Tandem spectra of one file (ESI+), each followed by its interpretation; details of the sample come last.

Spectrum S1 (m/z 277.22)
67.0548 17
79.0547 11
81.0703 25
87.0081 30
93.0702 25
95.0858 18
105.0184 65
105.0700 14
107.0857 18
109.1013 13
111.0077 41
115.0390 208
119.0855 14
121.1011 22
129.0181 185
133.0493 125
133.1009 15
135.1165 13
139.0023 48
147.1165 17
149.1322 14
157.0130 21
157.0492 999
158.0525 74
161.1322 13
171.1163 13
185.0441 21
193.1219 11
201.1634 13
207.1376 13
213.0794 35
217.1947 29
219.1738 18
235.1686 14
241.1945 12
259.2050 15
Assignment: Unassigned. Retention time: 44.3 min.

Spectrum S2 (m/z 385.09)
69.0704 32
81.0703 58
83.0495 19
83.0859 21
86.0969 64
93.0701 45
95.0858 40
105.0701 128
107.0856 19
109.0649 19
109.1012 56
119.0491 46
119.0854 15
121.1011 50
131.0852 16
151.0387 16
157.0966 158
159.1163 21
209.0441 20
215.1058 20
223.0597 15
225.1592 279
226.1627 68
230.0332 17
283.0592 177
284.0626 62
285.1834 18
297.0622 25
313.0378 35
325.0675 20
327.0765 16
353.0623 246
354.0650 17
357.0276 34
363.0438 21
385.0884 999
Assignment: Fragments with one fitting formula: 159.1163 C12H15+, 157.0966 C7H13N2O2+, 131.0852 C10H11+, 119.0854 C9H11+, 109.1012 C8H13+, 109.0649 C7H9O+, 107.0856 C8H11+, 105.0701 C8H9+, 95.0858 C7H11+, 93.0701 C7H9+. Retention time: 44.3 min.

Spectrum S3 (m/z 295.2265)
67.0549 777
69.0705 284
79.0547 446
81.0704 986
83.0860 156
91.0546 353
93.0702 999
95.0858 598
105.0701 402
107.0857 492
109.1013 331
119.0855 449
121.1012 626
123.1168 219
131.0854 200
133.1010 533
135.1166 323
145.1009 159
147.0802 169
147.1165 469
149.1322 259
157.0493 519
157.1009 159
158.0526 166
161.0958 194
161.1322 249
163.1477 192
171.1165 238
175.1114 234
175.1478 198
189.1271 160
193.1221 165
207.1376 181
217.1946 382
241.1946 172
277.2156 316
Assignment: Fragments with one fitting formula: 163.1477 C12H19+, 161.1322 C12H17+, 149.1322 C11H17+, 147.1165 C11H15+, 135.1166 C10H15+, 133.1010 C10H13+, 123.1168 C9H15+, 119.0855 C9H11+, 109.1013 C8H13+, 107.0857 C8H11+, 105.0701 C8H9+, 95.0858 C7H11+, 93.0702 C7H9+. Retention time: 44.4 min.

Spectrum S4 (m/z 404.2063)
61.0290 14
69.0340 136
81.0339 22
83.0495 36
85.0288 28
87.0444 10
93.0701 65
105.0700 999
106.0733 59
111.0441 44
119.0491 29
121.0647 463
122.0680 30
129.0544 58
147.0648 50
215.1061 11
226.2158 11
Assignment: Fragments with one fitting formula: 147.0648 C6H11O4+, 129.0544 C6H9O3+, 121.0647 C8H9O+, 105.0700 C8H9+, 93.0701 C7H9+. Retention time: 44.4 min.

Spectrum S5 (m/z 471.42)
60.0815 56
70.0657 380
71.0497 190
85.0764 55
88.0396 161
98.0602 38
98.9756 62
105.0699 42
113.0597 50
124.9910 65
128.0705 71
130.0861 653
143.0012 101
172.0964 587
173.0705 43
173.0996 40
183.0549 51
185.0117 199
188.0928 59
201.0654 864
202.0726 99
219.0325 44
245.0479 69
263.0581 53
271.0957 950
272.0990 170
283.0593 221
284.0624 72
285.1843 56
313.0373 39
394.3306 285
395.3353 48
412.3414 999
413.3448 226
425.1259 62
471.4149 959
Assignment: Fragments with one fitting formula: 172.0964 C8H14NO3+, 130.0861 C6H12NO2+, 128.0705 C6H10NO2+, 113.0597 C6H9O2+, 88.0396 C3H6NO2+. Retention time: 44.3 min.

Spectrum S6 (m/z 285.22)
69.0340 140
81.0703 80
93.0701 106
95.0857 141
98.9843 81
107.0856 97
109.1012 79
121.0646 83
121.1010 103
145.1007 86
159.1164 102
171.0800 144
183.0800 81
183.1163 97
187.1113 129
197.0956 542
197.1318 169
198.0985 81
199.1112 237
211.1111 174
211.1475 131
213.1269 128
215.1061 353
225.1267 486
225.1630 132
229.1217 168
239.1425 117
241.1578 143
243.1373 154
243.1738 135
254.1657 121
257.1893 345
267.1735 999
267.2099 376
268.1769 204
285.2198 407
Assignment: Fragments with one fitting formula: 159.1164 C12H15+, 145.1007 C11H13+, 121.0646 C8H9O+, 109.1012 C8H13+, 107.0856 C8H11+, 95.0857 C7H11+, 93.0701 C7H9+. Retention time: 44.3 min.

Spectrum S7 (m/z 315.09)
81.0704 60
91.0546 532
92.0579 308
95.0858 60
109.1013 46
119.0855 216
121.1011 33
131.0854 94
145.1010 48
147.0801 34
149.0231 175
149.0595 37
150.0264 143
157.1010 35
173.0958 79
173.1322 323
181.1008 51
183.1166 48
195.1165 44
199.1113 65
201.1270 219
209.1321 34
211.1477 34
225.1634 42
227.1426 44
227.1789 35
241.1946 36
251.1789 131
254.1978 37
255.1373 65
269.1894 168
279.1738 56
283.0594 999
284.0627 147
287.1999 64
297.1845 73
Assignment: Fragments with one fitting formula: 173.1322 C13H17+, 131.0854 C10H11+, 119.0855 C9H11+, 95.0858 C7H11+, 91.0546 C7H7+. Possible markers: 91.0546 (benzyl or tropylium). Retention time: 44.3 min.

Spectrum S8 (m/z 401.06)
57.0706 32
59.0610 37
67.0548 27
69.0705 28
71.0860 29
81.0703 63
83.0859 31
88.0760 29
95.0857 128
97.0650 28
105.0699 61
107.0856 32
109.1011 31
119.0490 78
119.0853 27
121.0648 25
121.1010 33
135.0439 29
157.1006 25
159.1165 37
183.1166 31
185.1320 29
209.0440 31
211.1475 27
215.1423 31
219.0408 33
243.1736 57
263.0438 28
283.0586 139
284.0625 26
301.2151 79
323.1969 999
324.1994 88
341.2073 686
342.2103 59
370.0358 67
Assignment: Fragments with one fitting formula: 105.0699 C8H9+, 95.0857 C7H11+. Retention time: 44.3 min.

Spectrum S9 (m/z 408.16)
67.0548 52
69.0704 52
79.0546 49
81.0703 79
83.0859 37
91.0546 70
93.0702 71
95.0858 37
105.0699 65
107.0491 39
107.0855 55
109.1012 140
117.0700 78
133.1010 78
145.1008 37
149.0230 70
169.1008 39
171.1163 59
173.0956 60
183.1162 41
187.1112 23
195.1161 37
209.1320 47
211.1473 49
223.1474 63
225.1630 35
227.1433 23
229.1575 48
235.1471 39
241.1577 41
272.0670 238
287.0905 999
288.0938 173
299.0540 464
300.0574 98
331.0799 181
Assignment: Fragments with one fitting formula: 173.0956 C12H13O+, 171.1163 C13H15+, 133.1010 C10H13+, 117.0700 C9H9+, 109.1012 C8H13+, 107.0855 C8H11+, 105.0699 C8H9+, 93.0702 C7H9+. Retention time: 44.3 min.

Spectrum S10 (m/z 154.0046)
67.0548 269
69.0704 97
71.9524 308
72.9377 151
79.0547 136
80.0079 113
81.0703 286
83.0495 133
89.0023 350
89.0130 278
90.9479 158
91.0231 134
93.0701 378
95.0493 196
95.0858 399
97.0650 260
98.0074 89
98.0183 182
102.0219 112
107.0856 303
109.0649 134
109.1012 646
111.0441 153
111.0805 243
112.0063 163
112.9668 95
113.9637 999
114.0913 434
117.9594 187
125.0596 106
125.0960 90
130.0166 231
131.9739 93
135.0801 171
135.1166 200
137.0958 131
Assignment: No confident match or formula. Retention time: 44.3 min.

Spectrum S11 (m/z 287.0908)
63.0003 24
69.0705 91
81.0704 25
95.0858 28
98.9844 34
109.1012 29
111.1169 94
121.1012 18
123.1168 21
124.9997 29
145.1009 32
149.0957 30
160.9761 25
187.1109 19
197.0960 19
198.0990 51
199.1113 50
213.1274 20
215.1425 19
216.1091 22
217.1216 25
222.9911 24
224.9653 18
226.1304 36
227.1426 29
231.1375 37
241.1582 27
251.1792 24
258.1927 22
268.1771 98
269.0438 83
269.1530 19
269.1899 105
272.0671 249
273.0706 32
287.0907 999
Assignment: Fragments with one fitting formula: 149.0957 C10H13O+, 145.1009 C11H13+, 109.1012 C8H13+, 95.0858 C7H11+. Retention time: 44.3 min.

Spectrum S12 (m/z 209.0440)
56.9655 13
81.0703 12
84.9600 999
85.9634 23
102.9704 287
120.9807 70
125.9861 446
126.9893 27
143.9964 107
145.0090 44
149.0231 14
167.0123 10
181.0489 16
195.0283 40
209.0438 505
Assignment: Likely inorganic or metal-containing ion. Retention time: 44.4 min.

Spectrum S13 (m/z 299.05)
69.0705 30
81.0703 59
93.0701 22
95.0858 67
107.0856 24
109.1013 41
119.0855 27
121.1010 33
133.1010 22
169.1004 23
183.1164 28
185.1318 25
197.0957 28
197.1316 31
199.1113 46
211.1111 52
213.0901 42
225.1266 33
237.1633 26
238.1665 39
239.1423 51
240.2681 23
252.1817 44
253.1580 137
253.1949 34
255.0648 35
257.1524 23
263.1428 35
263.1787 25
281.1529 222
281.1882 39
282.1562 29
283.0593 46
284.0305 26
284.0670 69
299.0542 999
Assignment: Fragments with one fitting formula: 95.0858 C7H11+, 93.0701 C7H9+. Retention time: 44.3 min.

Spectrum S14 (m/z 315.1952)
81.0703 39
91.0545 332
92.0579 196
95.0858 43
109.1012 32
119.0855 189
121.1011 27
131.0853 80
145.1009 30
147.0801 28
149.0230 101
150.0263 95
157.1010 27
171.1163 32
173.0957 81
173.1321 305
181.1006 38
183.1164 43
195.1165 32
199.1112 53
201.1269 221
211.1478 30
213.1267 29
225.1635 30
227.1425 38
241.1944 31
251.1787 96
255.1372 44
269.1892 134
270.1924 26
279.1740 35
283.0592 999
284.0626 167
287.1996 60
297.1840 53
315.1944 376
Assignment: Fragments with one fitting formula: 173.1321 C13H17+, 131.0853 C10H11+, 119.0855 C9H11+, 91.0545 C7H7+. Possible markers: 91.0545 (benzyl or tropylium). Retention time: 44.3 min.

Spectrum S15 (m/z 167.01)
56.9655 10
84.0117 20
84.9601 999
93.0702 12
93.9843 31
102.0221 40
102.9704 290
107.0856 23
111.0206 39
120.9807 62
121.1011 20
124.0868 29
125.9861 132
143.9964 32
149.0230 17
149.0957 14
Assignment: Reads as calcium adduct ion (CaC3H8N2O2Na+). Retention time: 44.4 min.

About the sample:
Sample origin: Aspergillus wentii
Acquired on: Q Exactive
Title: FAC-MS A terreus
MassIVE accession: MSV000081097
